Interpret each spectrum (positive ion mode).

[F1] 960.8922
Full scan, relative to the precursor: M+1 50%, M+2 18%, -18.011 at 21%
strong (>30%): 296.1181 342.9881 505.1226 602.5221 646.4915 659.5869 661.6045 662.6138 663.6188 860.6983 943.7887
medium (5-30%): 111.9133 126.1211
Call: The ion is C61H118NO6+. Observed at 13.9 min. CE 35.

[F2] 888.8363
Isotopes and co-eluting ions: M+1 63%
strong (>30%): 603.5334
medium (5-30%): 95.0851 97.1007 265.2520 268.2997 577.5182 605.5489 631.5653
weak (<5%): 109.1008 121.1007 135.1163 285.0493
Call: Best ion formula, uncertain: C57H110NO5+. Observed at 13.9 min. CE 35.
Fragment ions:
- 95.0851: C7H11+
- 97.1007: C7H13+
- 135.1163: C10H15+
- 265.2520: C18H33O+
- 268.2997: C18H38N+
- 577.5182: C37H69O4+
- 603.5334: C39H71O4+
- 605.5489: C39H73O4+
- 631.5653: C41H75O4+

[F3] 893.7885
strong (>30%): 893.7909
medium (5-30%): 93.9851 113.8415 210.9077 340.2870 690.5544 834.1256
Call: Best ion formula, uncertain: C57H106NaO5+. This ion alone may not settle the call. Observed at 14.0 min. CE 35.

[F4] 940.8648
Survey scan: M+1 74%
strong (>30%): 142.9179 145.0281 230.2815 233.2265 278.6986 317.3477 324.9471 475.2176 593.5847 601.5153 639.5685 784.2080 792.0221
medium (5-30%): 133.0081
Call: Best ion formula, uncertain: C61H114NO5+. A better scan would help confirm this. Much of the strong signal is not assigned to this ion. Observed at 14.0 min. CE 35.

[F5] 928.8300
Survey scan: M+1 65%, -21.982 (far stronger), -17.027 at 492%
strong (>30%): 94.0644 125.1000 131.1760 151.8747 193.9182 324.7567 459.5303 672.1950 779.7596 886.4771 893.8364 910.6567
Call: The ion is C57H111NNaO6+. This ion alone may not settle the call. Much of the strong signal is not assigned to this ion. Observed at 13.9 min. CE 35.

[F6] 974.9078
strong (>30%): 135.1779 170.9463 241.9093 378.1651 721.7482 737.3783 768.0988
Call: Best ion formula, uncertain: C62H120NO6+. Much of the strong signal is not assigned to this ion. Observed at 13.9 min. CE 35.

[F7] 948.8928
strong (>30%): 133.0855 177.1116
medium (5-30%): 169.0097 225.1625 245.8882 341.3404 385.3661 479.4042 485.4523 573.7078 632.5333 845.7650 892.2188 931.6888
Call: Best ion formula, uncertain: C60H118NO6+. The spectrum may be mixed. Observed at 13.9 min. CE 35.
Fragment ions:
- 225.1625: C17H21+
- 341.3404: C22H45O2+
- 385.3661: C24H49O3+

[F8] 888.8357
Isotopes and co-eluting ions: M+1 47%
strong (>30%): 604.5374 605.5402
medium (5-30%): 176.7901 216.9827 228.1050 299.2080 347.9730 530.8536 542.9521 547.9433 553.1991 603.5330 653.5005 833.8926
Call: Best ion formula, uncertain: C57H110NO5+. Much of the strong signal is not assigned to this ion. Observed at 14.0 min. CE 35.

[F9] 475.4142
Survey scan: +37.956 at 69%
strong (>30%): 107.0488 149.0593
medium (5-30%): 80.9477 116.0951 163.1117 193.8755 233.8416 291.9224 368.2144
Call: Best ion formula, uncertain: C31H55O3+. Observed at 14.0 min. CE 35.
Fragment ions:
- 107.0488: C7H7O+
- 149.0593: C9H9O2+
- 163.1117: C11H15O+
Structure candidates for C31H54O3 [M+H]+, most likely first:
- 0.42 octadecyl 3-(3-tert-butyl-4-hydroxyphenyl)propanoate, CCCCCCCCCCCCCCCCCCOC(=O)CCc1ccc(O)c(C(C)(C)C)c1
- 0.03 CCCCCCCCCCCCCCCCCCCCCC(=O)OCCCc1ccc(O)cc1
- 0.55 other

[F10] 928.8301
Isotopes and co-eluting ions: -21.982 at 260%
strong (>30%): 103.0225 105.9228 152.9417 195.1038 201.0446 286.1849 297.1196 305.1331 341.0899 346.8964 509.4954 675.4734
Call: Best ion formula, uncertain: C57H111NNaO6+. This ion alone may not settle the call. Much of the strong signal is not assigned to this ion. Observed at 14.0 min. CE 35.

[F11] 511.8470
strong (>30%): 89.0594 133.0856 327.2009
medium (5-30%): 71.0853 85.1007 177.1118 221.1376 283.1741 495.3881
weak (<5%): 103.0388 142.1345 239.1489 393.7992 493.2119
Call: Low-mass fragments fit 89.0594 C4H9O2+, 85.1007 C6H13+, 71.0853 C5H11+. Commonly read as 89.0594 (polyethylene glycol unit), though other structures fit. No formula scored well. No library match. Observed at 13.9 min. CE 35.

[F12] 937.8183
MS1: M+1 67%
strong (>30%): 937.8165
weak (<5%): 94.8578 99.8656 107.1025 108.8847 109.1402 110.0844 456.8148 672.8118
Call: Best ion formula, uncertain: C61H109O6+. A better scan would help confirm this. Observed at 13.9 min. CE 35.

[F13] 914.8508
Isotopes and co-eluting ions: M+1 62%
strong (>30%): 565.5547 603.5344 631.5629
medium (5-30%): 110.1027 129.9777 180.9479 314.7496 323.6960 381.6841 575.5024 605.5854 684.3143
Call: Best ion formula, uncertain: C59H112NO5+. Observed at 13.9 min. CE 35.
Fragment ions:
- 565.5547: C37H73O3+
- 575.5024: C37H67O4+
- 603.5344: C39H71O4+
- 605.5854: C40H77O3+
- 631.5629: C41H75O4+

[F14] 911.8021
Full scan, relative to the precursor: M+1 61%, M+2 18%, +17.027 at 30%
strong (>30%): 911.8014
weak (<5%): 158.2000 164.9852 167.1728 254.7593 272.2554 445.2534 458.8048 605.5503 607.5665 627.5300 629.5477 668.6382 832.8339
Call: Best ion formula, uncertain: C59H107O6+. A better scan would help confirm this. Observed at 13.9 min. CE 35.

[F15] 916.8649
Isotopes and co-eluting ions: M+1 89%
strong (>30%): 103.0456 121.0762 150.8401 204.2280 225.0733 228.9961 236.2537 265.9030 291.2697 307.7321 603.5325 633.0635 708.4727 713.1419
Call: Best ion formula, uncertain: C59H114NO5+. A better scan would help confirm this. Much of the strong signal is not assigned to this ion. Observed at 13.9 min. CE 35.

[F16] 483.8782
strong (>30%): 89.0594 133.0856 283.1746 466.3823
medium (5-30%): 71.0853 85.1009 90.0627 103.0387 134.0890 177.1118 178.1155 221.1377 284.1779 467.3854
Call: Low-mass fragments fit 103.0387 C4H7O3+, 89.0594 C4H9O2+, 85.1009 C6H13+, 71.0853 C5H11+. Commonly read as 89.0594 (polyethylene glycol unit), though other structures fit. No formula scored well. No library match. The spectrum may be mixed. Observed at 13.9 min. CE 35.

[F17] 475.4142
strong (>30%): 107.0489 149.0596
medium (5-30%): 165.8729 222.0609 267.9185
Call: Best ion formula, uncertain: C31H55O3+. Observed at 13.9 min. CE 35.
Fragment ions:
- 107.0489: C7H7O+
- 149.0596: C9H9O2+
Structure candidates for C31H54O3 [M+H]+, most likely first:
- 0.05 CCCCCCCCCCCCCCCCCCCCCC(=O)OCCCc1ccc(O)cc1
- 0.03 octadecyl 3-(3-tert-butyl-4-hydroxyphenyl)propanoate, CCCCCCCCCCCCCCCCCCOC(=O)CCc1ccc(O)c(C(C)(C)C)c1
- 0.03 CCCCCCCCCCCCCCCCCCCCCCCC(=O)OCc1ccc(O)cc1 (in silico)
- 0.89 other

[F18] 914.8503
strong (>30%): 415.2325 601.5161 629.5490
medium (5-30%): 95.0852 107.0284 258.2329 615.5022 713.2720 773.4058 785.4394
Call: Best ion formula, uncertain: C59H112NO5+. Observed at 14.0 min. CE 35.
Fragment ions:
- 95.0852: C7H11+
- 258.2329: C19H30+•
- 601.5161: C39H69O4+
- 629.5490: C41H73O4+

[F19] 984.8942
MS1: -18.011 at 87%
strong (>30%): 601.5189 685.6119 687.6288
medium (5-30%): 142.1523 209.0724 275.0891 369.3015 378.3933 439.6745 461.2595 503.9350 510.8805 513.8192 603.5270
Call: The ion is C63H118NO6+. Observed at 13.9 min. CE 35.

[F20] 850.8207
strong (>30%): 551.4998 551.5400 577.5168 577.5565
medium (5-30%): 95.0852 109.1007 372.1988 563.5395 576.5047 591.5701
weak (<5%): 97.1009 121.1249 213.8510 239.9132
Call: The ion is C54H108NO5+. Observed at 13.9 min. CE 35.

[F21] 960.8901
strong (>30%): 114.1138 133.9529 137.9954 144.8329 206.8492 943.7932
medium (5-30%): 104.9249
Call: The ion is C61H118NO6+. A better scan would help confirm this. Much of the strong signal is not assigned to this ion. Observed at 14.0 min. CE 35.

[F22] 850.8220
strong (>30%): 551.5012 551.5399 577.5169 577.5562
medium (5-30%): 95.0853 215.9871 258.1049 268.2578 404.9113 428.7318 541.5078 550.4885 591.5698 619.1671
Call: The ion is C54H108NO5+. The spectrum may be mixed. Observed at 13.9 min. CE 35.

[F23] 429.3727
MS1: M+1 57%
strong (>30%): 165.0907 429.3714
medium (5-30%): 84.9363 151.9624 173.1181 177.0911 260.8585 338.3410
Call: Best ion formula, uncertain: C29H49O2+. A better scan would help confirm this. Observed at 13.9 min. CE 35.
Fragment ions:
- 165.0907: C10H13O2+
- 177.0911: C11H13O2+
- 429.3714: C29H49O2+ precursor

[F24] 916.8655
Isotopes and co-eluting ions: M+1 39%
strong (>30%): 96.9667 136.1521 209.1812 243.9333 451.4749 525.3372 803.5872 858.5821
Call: Best ion formula, uncertain: C59H114NO5+. A better scan would help confirm this. Much of the strong signal is not assigned to this ion. Observed at 14.0 min. CE 35.

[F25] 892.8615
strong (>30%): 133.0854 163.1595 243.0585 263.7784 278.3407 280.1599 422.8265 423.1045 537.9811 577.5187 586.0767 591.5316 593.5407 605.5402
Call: Best ion formula, uncertain: C57H112NO5+. What was isolated is the M+2 isotope of that ion. Observed at 14.0 min. CE 35.

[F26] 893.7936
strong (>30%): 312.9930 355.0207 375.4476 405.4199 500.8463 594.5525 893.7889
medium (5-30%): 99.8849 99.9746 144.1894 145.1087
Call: The ion is C57H106NaO5+. This ion alone may not settle the call. Much of the strong signal is not assigned to this ion. Observed at 13.9 min. CE 35.

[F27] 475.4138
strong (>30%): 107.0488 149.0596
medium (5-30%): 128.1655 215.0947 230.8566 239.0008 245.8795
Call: Best ion formula, uncertain: C31H55O3+. Observed at 14.0 min. CE 35.
Fragment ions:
- 107.0488: C7H7O+
- 149.0596: C9H9O2+

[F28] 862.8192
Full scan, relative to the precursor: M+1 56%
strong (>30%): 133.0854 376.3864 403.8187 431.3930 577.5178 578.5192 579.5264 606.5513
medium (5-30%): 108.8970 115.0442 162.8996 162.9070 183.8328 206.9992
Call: Best ion formula, uncertain: C55H108NO5+. A better scan would help confirm this. Observed at 14.0 min. CE 35.

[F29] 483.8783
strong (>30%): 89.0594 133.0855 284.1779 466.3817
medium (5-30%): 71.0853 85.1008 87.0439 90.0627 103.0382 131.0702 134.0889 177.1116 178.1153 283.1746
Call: Low-mass fragments fit 131.0702 C6H11O3+, 103.0382 C4H7O3+, 89.0594 C4H9O2+, 87.0439 C4H7O2+, 85.1008 C6H13+, 71.0853 C5H11+. Commonly read as 89.0594 (polyethylene glycol unit), though other structures fit. No formula scored well. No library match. The spectrum may be mixed. Observed at 14.0 min. CE 35.

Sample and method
Organism or sample type: Homo sapiens
Acquired on: Obitrap ID-X Tribrid
Sample: method: reversed-phase C18, positive ESI, lipidomics; material: tibial bone; time: 2-10 days (fresh, pre-placement); decomposition stage: Fresh; clinical group: deceased body donor
Data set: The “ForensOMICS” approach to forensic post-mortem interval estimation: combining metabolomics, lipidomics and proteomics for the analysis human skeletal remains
